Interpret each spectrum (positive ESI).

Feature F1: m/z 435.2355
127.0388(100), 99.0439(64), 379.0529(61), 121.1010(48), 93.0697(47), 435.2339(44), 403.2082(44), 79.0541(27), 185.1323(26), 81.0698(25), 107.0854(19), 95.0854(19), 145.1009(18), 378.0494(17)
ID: Tentative composition C22H36NaO7+. This scan alone may not settle the call. RT = 309 s.
Annotated peaks: 79.0541 = C6H7+; 81.0698 = C6H9+; 93.0697 = C7H9+; 95.0854 = C7H11+; 99.0439 = C5H7O2+; 107.0854 = C8H11+; 121.1010 = C9H13+; 127.0388 = C6H7O3+; 145.1009 = C11H13+; 185.1323 = C14H17+; 403.2082 = C21H32NaO6+ loss of CH4O; 435.2339 = C22H36NaO7+ (precursor)

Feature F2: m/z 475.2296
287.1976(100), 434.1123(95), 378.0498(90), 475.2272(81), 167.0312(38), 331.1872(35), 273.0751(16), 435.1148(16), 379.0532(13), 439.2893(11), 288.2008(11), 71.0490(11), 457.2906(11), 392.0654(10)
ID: Ion C24H36NaO8+, likely [M+Na]+ of C24H36O8; structure open. RT = 309 s

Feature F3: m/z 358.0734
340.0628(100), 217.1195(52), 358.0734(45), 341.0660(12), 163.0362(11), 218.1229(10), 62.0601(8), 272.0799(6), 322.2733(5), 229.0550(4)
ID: Mass differences fit H2O to 340.0628. Fragments with one fitting formula: 62.0601 C2H8NO+. RT = 310 s

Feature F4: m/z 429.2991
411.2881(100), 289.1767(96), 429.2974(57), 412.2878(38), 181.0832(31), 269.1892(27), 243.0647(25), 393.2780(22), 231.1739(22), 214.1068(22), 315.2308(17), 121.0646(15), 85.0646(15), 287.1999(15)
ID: Ion C27H41O4+, likely [M+H]+ of C27H40O4; structure open. RT = 310 s.
Annotated peaks: 85.0646 = C5H9O+; 121.0646 = C8H9O+; 231.1739 = C16H23O+ loss of C11H18O3; 269.1892 = C19H25O+ loss of C8H16O3; 287.1999 = C19H27O2+ loss of C8H14O2; 315.2308 = C21H31O2+ loss of C6H10O2; 393.2780 = C27H37O2+ loss of 2 H2O; 411.2881 = C27H39O3+ loss of H2O; 429.2974 = C27H41O4+ (precursor)

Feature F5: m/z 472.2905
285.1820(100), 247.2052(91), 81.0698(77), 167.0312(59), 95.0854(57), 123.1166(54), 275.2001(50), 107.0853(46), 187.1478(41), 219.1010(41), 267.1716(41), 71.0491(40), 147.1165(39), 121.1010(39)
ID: Fragments with one fitting formula: 147.1165 C11H15+, 123.1166 C9H15+, 121.1010 C9H13+, 107.0853 C8H11+, 95.0854 C7H11+, 81.0698 C6H9+, 71.0491 C4H7O+. RT = 311 s

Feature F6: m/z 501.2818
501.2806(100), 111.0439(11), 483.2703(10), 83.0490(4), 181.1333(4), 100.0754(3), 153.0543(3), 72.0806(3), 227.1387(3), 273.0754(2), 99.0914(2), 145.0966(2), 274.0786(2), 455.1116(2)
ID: Ion C27H42NaO7+, likely [M+Na]+ of C27H42O7; structure open. This scan alone may not settle the call. RT = 311 s.
Annotated peaks: 83.0490 = C5H7O+; 111.0439 = C6H7O2+; 153.0543 = C8H9O3+; 273.0754 = C15H13O5+; 483.2703 = C27H40NaO6+ loss of H2O; 501.2806 = C27H42NaO7+ (precursor)

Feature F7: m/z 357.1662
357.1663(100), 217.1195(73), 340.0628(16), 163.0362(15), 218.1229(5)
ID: Ion C19H26NaO5+, likely [M+Na]+ of C19H26O5; structure open. RT = 311 s.
Annotated peaks: 163.0362 = C7H8NaO3+ loss of C12H18O2; 217.1195 = C12H18NaO2+ loss of C7H8O3; 357.1663 = C19H26NaO5+ (precursor)

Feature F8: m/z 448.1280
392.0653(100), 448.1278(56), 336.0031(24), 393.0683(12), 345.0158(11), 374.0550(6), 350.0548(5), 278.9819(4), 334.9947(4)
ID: Likely metal adduct ion. RT = 312 s

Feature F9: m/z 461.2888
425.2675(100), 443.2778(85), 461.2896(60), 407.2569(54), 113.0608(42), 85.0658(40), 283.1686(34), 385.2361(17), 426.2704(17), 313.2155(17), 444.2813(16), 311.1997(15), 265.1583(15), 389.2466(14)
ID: Ion C27H41O6+, likely [M+H]+ of C27H40O6; structure open. RT = 312 s.
Annotated peaks: 283.1686 = C19H23O2+ loss of C8H18O4; 311.1997 = C21H27O2+ loss of C6H14O4; 313.2155 = C21H29O2+ loss of C6H12O4; 385.2361 = C24H33O4+ loss of C3H8O2; 389.2466 = C27H33O2+ loss of H8O4; 407.2569 = C27H35O3+ loss of 3 H2O; 425.2675 = C27H37O4+ loss of 2 H2O; 443.2778 = C27H39O5+ loss of H2O; 461.2896 = C27H41O6+ (precursor)

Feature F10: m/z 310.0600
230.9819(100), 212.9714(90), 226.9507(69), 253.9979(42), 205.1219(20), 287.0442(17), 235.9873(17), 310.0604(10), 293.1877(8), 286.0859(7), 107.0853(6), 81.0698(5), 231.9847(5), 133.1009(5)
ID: Likely inorganic or metal-containing ion. RT = 313 s

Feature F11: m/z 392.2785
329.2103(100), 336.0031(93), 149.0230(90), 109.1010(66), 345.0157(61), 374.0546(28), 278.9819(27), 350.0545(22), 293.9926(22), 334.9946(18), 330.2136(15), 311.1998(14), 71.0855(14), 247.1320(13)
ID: Ion C23H38NO4+, likely [M+NH4]+ of C23H34O4; structure open. RT = 313 s

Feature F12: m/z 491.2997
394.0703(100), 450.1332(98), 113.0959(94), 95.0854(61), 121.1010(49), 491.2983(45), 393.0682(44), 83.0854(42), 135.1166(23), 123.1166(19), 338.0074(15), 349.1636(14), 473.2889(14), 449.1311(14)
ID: Ion formula C28H43O7+; adduct and structure open. This scan alone may not settle the call. RT = 314 s.
Annotated peaks: 83.0854 = C6H11+; 95.0854 = C7H11+; 113.0959 = C7H13O+; 121.1010 = C9H13+; 123.1166 = C9H15+; 135.1166 = C10H15+; 349.1636 = C19H25O6+ loss of C9H18O; 473.2889 = C28H41O6+ loss of H2O; 491.2983 = C28H43O7+ (precursor)

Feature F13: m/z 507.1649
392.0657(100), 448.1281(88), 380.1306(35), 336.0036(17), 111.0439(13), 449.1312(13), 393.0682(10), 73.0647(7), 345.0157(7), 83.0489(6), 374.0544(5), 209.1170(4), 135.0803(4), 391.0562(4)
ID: Fragments with one fitting formula: 111.0439 C6H7O2+, 83.0489 C5H7O+, 73.0647 C4H9O+. Candidate ion formulas, none certain: C29H23N4O5+ (78% of fragment height). RT = 315 s

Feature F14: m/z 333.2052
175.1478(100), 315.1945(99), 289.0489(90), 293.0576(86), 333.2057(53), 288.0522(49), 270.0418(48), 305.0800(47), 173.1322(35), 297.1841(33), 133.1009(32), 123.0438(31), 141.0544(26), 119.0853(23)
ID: Ion C20H29O4+, likely [M+H]+ of C20H28O4; structure open. RT = 317 s.
Annotated peaks: 119.0853 = C9H11+; 123.0438 = C7H7O2+; 133.1009 = C10H13+; 141.0544 = C7H9O3+ loss of C13H20O; 173.1322 = C13H17+ loss of C7H12O4; 175.1478 = C13H19+ loss of C7H10O4; 297.1841 = C20H25O2+ loss of 2 H2O; 315.1945 = C20H27O3+ loss of H2O; 333.2057 = C20H29O4+ (precursor)

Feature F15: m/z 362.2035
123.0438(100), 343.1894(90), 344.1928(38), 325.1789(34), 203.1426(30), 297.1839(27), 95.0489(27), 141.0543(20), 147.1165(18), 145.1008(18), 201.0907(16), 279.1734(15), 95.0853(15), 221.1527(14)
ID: Ion formula C21H29O5+; adduct and structure open. What was isolated is the M+1 isotope of that ion. RT = 318 s

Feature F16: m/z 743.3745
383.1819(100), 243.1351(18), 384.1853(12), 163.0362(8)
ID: Tentative composition C42H56NaO10+. Class: Naphthopyrans. RT = 319 s.
Annotated peaks: 163.0362 = C7H8NaO3+; 243.1351 = C14H20NaO2+; 383.1819 = C21H28NaO5+

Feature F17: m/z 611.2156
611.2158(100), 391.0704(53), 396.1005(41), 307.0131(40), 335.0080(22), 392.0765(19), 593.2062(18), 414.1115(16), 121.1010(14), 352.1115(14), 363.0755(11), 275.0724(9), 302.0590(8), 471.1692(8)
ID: Mass differences fit H2O to 593.2062. Fragments with one fitting formula: 121.1010 C9H13+. Candidate ion formulas, none certain: C30H35N4O8S+ (97% of fragment height). RT = 319 s

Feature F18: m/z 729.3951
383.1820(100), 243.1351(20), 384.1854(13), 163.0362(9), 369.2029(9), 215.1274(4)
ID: Tentative composition C42H58NaO9+. This ion alone may not settle the call. RT = 320 s.
Annotated peaks: 163.0362 = C7H8NaO3+; 215.1274 = C11H19O4+; 243.1351 = C14H20NaO2+; 369.2029 = C21H30NaO4+; 383.1820 = C21H28NaO5+

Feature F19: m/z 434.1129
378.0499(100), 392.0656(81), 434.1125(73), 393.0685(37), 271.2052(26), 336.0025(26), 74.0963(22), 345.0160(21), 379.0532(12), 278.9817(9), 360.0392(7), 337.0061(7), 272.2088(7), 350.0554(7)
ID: Mass differences fit C3H6 to 392.0656, C4H8 to 378.0499. Fragments with one fitting formula: 74.0963 C4H12N+. RT = 320 s

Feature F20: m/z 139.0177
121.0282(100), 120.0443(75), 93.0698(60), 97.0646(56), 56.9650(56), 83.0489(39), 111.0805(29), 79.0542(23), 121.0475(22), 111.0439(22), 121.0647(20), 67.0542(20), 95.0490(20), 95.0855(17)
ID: Likely calcium adduct ion: CaC4H7N2O+. This scan alone may not settle the call. RT = 322 s

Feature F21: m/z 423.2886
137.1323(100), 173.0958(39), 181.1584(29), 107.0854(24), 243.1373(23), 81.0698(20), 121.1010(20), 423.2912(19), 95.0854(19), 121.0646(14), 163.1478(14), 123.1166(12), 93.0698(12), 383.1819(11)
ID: Tentative composition C28H39O3+. RT = 322 s.
Annotated peaks: 81.0698 = C6H9+; 93.0698 = C7H9+; 95.0854 = C7H11+; 107.0854 = C8H11+; 121.0646 = C8H9O+; 121.1010 = C9H13+; 123.1166 = C9H15+; 137.1323 = C10H17+; 163.1478 = C12H19+; 173.0958 = C12H13O+; 181.1584 = C12H21O+; 243.1373 = C16H19O2+ loss of C12H20O; 423.2912 = C28H39O3+ (precursor)

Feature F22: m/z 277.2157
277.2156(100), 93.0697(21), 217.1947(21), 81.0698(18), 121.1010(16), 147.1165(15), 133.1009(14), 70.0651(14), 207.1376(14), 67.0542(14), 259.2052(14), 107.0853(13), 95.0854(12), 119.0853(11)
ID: Mass differences fit H2O to 259.2052, C2H4O2 to 217.1947. Fragments with one fitting formula: 147.1165 C11H15+, 133.1009 C10H13+, 121.1010 C9H13+, 119.0853 C9H11+, 107.0853 C8H11+, 95.0854 C7H11+, 93.0697 C7H9+, 81.0698 C6H9+, 70.0651 C4H8N+, 67.0542 C5H7+. RT = 323 s

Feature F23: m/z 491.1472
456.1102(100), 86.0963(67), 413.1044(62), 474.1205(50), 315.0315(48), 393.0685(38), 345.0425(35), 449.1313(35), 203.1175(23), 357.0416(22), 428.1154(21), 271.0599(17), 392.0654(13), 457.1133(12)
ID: Likely metal adduct ion. RT = 323 s

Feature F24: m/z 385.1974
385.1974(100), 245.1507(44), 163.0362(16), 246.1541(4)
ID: Ion C21H30NaO5+, likely [M+Na]+ of C21H30O5; structure open. RT = 323 s.
Structure candidates for C21H30O5 [M+Na]+, most likely first: Talarolutin A, CC1CC(=O)C2=C(O1)OC1(C)CCC3C(C)(C)C(O)CC(=O)C3(C)C1C2 (0.06); CC1CC(=O)C2=C(O1)OC1(C)CCC3(O)C(C)(C)CCC(=O)C3(C)C1C2 (0.04); something else (0.90)
Annotated peaks: 163.0362 = C7H8NaO3+; 245.1507 = C14H22NaO2+ loss of C7H8O3; 385.1974 = C21H30NaO5+ (precursor)

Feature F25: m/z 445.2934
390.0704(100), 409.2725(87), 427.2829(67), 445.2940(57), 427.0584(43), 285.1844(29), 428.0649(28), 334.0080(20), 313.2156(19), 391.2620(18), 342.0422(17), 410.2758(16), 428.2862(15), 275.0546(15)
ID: Ion C27H41O5+, likely [M+H]+ of C27H40O5; structure open. RT = 324 s

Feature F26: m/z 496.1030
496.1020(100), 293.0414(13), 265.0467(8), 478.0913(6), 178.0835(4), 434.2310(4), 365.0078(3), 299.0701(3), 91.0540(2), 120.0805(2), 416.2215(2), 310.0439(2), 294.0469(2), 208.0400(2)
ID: Candidate ion formulas, none certain: C23H23NNaO8S+ (86% of fragment height). The first would be C23H23NO8S as [M+Na]+. Assuming C23H23NNaO8S+: main product ions: 478.0913 C23H21NNaO7S+, 365.0078 C17H10NaO6S+, 265.0467 C14H10NaO4+, 208.0400 C8H11NNaO2S+, 178.0835 C8H13NNaO2+, 120.0805 C8H10N+, 91.0540 C7H7+. RT = 324 s

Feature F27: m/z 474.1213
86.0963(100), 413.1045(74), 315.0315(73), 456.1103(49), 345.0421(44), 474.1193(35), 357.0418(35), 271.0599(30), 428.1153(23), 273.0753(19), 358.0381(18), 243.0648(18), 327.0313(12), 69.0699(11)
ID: Mass differences fit H2O to 456.1103, CH2O2 to 428.1153. Candidate ion formulas, none certain: C23H24NO8S+ (94% of fragment height). Assuming C23H24NO8S+: peaks explained: 456.1103 C23H22NO7S+, 428.1153 C22H22NO6S+, 413.1045 C22H21O6S+, 358.0381 C17H12NO6S+, 357.0418 C18H13O6S+, 345.0421 C17H13O6S+, 327.0313 C17H11O5S+, 315.0315 C16H11O5S+, 273.0753 C15H13O5+, 271.0599 C15H11O5+, 243.0648 C14H11O4+, 86.0963 C5H12N+, 69.0699 C5H9+. RT = 325 s

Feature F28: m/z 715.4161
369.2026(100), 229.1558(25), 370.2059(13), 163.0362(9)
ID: Tentative composition C42H60NaO8+. RT = 325 s.
Annotated peaks: 163.0362 = C7H8NaO3+; 229.1558 = C14H22NaO+; 369.2026 = C21H30NaO4+

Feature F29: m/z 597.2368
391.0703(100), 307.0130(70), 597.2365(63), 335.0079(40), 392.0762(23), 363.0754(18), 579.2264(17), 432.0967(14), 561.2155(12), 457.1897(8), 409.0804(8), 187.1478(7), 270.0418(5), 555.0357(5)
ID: Mass differences fit H2O to 579.2264, 2 H2O to 561.2155. Candidate ion formulas, none certain: C30H37N4O7S+ (97% of fragment height). RT = 326 s

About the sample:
Organism: Alternaria
Mass spectrometer: Q Exactive
Study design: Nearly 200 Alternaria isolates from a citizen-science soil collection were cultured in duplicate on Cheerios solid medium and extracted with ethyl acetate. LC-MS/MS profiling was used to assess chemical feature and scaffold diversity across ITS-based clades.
Extract: ethyl acetate
Material: fungal culture extract
Time: 3 weeks
Method: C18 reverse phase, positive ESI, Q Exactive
Dataset: Chemical and Genetic Fungal Diversity
